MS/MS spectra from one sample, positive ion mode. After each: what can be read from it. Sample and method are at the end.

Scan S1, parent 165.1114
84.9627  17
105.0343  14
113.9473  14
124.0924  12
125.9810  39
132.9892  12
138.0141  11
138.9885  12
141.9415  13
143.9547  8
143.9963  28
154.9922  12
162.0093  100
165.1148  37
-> Tentative composition C8H13N4+. This scan alone may not settle the call. Some main peaks are unassigned, so the spectrum may be mixed. tR 10.0 min.

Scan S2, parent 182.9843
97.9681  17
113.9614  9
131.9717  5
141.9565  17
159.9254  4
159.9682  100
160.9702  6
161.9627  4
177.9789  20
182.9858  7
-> Reads as inorganic or metal-containing ion. Confidence 0.80. tR 10.0 min.

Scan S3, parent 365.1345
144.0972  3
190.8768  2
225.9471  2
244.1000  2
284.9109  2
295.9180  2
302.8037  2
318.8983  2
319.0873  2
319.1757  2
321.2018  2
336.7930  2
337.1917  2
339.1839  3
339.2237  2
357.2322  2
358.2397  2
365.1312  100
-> Tentative composition C20H22NaO5+. Another ion of the same compound would help confirm this. tR 10.0 min.

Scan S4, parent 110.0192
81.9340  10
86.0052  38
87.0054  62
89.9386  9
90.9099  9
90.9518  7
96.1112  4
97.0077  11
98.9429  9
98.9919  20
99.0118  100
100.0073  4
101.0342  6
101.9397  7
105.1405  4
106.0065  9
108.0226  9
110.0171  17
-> Reads as magnesium adduct ion (MgC2H7O2Na+). This scan alone may not settle the call. Confidence 0.80. tR 10.0 min.

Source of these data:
Source given for the study: environmental samples
Mass spectrometer: maXis
Study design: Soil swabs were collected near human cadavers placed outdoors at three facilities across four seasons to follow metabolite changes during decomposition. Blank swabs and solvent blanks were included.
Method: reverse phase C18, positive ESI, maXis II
Treatment: cadaver decomposition
Material: soil swab near human cadaver
Setting: temperate forest facility
Study: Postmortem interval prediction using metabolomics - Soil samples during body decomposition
